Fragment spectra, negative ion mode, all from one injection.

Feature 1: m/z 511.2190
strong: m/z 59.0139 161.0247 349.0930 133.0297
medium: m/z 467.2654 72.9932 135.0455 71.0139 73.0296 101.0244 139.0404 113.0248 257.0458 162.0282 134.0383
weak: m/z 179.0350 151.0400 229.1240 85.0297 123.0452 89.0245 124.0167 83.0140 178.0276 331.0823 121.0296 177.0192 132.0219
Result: Ion formula probably C25H35O11-. (p = 0.80). CE 27.5.
Assigned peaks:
59.0139 C2H3O2-
71.0139 C3H3O2-
72.9932 C2HO3-
73.0296 C3H5O2-
85.0297 C4H5O2-
101.0244 C4H5O3-
113.0248 C5H5O3-
123.0452 C7H7O2-
133.0297 C8H5O2-
135.0455 C8H7O2-
139.0404 C7H7O3-
151.0400 C8H7O3-
161.0247 C9H5O3-
179.0350 C9H7O4-
229.1240 C15H17O2-
257.0458 C14H9O5-
349.0930 C17H17O8-

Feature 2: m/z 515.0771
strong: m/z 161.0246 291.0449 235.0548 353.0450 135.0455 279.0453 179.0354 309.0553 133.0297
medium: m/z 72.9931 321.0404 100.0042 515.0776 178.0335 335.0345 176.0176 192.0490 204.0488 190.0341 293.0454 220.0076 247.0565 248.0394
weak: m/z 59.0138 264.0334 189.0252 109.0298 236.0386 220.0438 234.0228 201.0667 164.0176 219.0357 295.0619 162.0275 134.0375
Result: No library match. No formula scored well. Low-mass fragments fit 100.0042 C3H2NO3-, 72.9931 C2HO3-. CE 27.5.

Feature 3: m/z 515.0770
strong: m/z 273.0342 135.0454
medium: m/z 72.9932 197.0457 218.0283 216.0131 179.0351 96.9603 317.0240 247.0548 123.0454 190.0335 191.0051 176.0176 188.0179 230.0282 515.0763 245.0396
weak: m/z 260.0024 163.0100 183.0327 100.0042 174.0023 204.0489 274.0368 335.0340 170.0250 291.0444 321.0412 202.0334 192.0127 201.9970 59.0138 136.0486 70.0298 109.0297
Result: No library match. No formula scored well. Low-mass fragments fit 123.0454 C7H7O2-, 72.9932 C2HO3-. CE 27.5.

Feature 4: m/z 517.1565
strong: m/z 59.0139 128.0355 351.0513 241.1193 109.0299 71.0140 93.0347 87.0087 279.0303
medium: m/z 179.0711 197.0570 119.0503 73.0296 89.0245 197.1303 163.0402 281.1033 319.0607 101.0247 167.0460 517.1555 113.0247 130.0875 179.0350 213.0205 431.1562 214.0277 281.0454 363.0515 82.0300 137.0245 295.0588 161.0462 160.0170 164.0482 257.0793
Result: Ion formula probably C22H29O14-. (p = 0.83). CE 27.5.
Assigned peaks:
59.0139 C2H3O2-
71.0140 C3H3O2-
73.0296 C3H5O2-
87.0087 C3H3O3-
89.0245 C3H5O3-
93.0347 C6H5O-
101.0247 C4H5O3-
109.0299 C6H5O2-
113.0247 C5H5O3-
119.0503 C8H7O-
137.0245 C7H5O3-
161.0462 C6H9O5-
163.0402 C9H7O3-
179.0350 C9H7O4-
179.0711 C10H11O3-
281.0454 C16H9O5-
281.1033 C14H17O6-
431.1562 C19H27O11- (C3H2O3 lost)
517.1555 C22H29O14- (precursor)

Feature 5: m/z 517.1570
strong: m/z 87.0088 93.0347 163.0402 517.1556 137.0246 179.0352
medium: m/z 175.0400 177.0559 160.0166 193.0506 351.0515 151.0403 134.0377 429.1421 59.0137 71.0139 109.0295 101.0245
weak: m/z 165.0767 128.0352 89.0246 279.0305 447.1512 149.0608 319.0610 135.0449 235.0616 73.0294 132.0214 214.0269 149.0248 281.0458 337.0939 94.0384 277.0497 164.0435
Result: Ion formula probably C22H29O14-. (p = 0.83). CE 27.5.
Assigned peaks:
59.0137 C2H3O2-
71.0139 C3H3O2-
87.0088 C3H3O3-
89.0246 C3H5O3-
93.0347 C6H5O-
101.0245 C4H5O3-
109.0295 C6H5O2-
134.0377 C8H6O2-•
137.0246 C7H5O3-
151.0403 C8H7O3-
163.0402 C9H7O3-
165.0767 C6H13O5-
175.0400 C10H7O3-
177.0559 C10H9O3-
179.0352 C9H7O4-
193.0506 C10H9O4-
429.1421 C19H25O11- (C3H4O3 lost)
517.1556 C22H29O14- (precursor)

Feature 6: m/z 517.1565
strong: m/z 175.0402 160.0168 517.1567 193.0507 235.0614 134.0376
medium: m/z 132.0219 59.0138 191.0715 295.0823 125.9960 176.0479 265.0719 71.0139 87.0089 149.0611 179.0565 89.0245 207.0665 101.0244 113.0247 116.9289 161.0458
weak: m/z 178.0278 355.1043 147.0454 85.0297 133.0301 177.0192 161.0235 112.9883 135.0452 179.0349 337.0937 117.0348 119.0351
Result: Tentatively COc1cc(C=CC(=O)OCC2OC(CO)(OC3OC(CO)C(O)C(O)C3O)C(O)C2O)ccc1O or a related isomer (C22H30O14, [M-H]-). (p = 0.52). CE 27.5.
Assigned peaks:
59.0138 C2H3O2-
71.0139 C3H3O2-
87.0089 C3H3O3-
89.0245 C3H5O3-
101.0244 C4H5O3-
113.0247 C5H5O3-
134.0376 C8H6O2-•
147.0454 C9H7O2-
149.0611 C9H9O2-
161.0458 C6H9O5-
175.0402 C10H7O3-
176.0479 C10H8O3-•
179.0565 C6H11O6-
191.0715 C11H11O3-
193.0507 C10H9O4-
207.0665 C11H11O4-
235.0614 C12H11O5-
265.0719 C13H13O6-
295.0823 C14H15O7-
355.1043 C16H19O9-
517.1567 C22H29O14- (precursor)
Possible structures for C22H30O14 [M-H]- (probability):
16% Arillatose B, COc1cc(C=CC(=O)OCC2OC(OC3(CO)OC(CO)C(O)C3O)C(O)C(O)C2O)ccc1O
7% COc1cc(C=CC(=O)OCC2OC(CO)(OC3OC(CO)C(O)C(O)C3O)C(O)C2O)ccc1O
77% none of these

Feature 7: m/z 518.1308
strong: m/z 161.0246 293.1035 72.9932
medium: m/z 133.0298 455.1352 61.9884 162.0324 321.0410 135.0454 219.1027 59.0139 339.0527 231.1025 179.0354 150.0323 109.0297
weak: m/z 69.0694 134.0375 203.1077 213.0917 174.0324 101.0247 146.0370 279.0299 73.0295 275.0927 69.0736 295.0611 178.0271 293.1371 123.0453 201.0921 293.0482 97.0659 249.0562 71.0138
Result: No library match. Formula candidates: C24H24NO12- (93% of fragment height); C25H28NO7S2- (97% of fragment height). If C24H24NO12-: fragment formulas: 293.1035 C15H17O6-, 231.1025 C14H15O3-, 219.1027 C13H15O3-, 203.1077 C13H15O2-, 179.0354 C9H7O4-, 161.0246 C9H5O3-, 135.0454 C8H7O2-, 133.0298 C8H5O2-, 109.0297 C6H5O2-, 72.9932 C2HO3-, 59.0139 C2H3O2-. CE 27.5.

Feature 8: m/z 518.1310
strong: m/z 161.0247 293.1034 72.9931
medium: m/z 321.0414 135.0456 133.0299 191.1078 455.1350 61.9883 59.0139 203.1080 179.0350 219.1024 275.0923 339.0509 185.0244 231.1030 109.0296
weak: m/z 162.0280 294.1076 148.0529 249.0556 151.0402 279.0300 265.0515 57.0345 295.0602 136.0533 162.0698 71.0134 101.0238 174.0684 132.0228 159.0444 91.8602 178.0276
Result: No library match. Formula candidates: C24H24NO12- (95% of fragment height). If C24H24NO12-: fragment formulas: 339.0509 C18H11O7-, 293.1034 C15H17O6-, 275.0923 C15H15O5-, 249.0556 C16H9O3-, 231.1030 C14H15O3-, 219.1024 C13H15O3-, 203.1080 C13H15O2-, 191.1078 C12H15O2-, 179.0350 C9H7O4-, 161.0247 C9H5O3-, 151.0402 C8H7O3-, 135.0456 C8H7O2-, 133.0299 C8H5O2-, 109.0296 C6H5O2-, 72.9931 C2HO3-, 59.0139 C2H3O2-. CE 27.5.

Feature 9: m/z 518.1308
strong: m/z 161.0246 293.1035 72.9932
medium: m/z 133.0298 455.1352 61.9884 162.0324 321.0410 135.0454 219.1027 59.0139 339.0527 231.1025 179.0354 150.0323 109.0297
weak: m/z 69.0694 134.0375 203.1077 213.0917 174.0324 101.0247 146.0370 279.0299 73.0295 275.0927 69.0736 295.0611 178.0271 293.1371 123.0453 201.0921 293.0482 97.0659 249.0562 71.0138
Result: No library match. Formula candidates: C24H24NO12- (93% of fragment height); C25H28NO7S2- (97% of fragment height). If C24H24NO12-: fragment formulas: 293.1035 C15H17O6-, 231.1025 C14H15O3-, 219.1027 C13H15O3-, 203.1077 C13H15O2-, 179.0354 C9H7O4-, 161.0246 C9H5O3-, 135.0454 C8H7O2-, 133.0298 C8H5O2-, 109.0297 C6H5O2-, 72.9932 C2HO3-, 59.0139 C2H3O2-. CE 27.5.

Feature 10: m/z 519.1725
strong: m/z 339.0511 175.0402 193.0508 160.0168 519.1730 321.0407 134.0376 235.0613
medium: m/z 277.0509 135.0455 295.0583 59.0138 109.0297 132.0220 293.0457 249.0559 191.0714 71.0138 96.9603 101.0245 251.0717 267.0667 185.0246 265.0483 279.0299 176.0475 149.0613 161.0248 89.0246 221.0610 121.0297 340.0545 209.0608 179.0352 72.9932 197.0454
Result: C22H31O14-; most likely C22H32O14 as [M-H]-. No structure assigned. (p = 0.99). CE 27.5.
Assigned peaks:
59.0138 C2H3O2-
71.0138 C3H3O2-
72.9932 C2HO3-
89.0246 C3H5O3-
101.0245 C4H5O3-
109.0297 C6H5O2-
121.0297 C7H5O2-
134.0376 C8H6O2-•
135.0455 C8H7O2-
149.0613 C9H9O2-
161.0248 C9H5O3-
175.0402 C10H7O3-
179.0352 C9H7O4-
191.0714 C11H11O3-
193.0508 C10H9O4-
197.0454 C9H9O5-
209.0608 C14H9O2-
221.0610 C15H9O2-
235.0613 C12H11O5-
249.0559 C16H9O3-
251.0717 C16H11O3-
267.0667 C16H11O4-
277.0509 C17H9O4-
519.1730 C22H31O14- (precursor)

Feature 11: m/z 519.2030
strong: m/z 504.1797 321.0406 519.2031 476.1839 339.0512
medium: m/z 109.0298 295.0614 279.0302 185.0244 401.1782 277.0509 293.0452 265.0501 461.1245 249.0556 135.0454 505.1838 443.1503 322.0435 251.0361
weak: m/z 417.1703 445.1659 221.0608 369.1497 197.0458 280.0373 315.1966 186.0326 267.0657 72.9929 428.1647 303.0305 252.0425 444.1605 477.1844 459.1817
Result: Ion formula probably C30H31O8-. (p = 0.60). CE 27.5.
Assigned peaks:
109.0298 C6H5O2-
135.0454 C8H7O2-
197.0458 C9H9O5-
221.0608 C15H9O2-
249.0556 C16H9O3-
265.0501 C16H9O4-
277.0509 C17H9O4-
293.0452 C17H9O5-
295.0614 C17H11O5-
339.0512 C18H11O7-
369.1497 C25H21O3-
417.1703 C26H25O5-
443.1503 C27H23O6- (C3H8O2 lost)
445.1659 C27H25O6- (C3H6O2 lost)
461.1245 C26H21O8- (C4H10 lost)
476.1839 C28H28O7-•
504.1797 C29H28O8-•
519.2031 C30H31O8- (precursor)

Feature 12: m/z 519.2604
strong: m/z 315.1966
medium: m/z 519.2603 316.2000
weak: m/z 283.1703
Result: C28H39O9-; most likely C28H40O9 as [M-H]-. No structure assigned. (p = 0.78). CE 27.5.
Assigned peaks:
315.1966 C20H27O3-
519.2603 C28H39O9- (precursor)

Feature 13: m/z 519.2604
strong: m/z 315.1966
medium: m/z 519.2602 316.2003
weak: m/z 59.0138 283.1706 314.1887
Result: C28H39O9-; most likely C28H40O9 as [M-H]-. No structure assigned. (p = 0.78). CE 27.5.
Assigned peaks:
59.0138 C2H3O2-
315.1966 C20H27O3-
519.2602 C28H39O9- (precursor)

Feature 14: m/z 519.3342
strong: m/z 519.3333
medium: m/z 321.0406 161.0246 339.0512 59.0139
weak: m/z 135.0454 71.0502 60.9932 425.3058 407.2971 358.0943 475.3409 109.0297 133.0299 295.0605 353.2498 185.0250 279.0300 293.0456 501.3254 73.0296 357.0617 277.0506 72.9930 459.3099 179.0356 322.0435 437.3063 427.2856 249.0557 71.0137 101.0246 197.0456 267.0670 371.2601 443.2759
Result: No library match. No formula scored well. Mass differences fit H2O to 501.3254. Low-mass fragments fit 109.0297 C6H5O2-, 101.0246 C4H5O3-, 73.0296 C3H5O2-, 72.9930 C2HO3-, 71.0502 C4H7O-, 71.0137 C3H3O2-, 59.0139 C2H3O2-. CE 27.5.

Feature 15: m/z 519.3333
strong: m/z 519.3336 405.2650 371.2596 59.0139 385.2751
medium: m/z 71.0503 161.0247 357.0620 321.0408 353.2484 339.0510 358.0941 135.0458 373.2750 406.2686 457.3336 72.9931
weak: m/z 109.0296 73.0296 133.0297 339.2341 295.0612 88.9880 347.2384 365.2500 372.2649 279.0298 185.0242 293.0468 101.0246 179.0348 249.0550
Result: Ion formula probably C30H47O7-. (p = 0.84). CE 27.5.
Assigned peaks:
59.0139 C2H3O2-
71.0503 C4H7O-
72.9931 C2HO3-
73.0296 C3H5O2-
109.0296 C6H5O2-
135.0458 C8H7O2-
161.0247 C9H5O3-
353.2484 C24H33O2-
371.2596 C24H35O3-
373.2750 C24H37O3-
385.2751 C25H37O3-
405.2650 C24H37O5-
457.3336 C29H45O4- (CH2O3 lost)
519.3336 C30H47O7- (precursor)
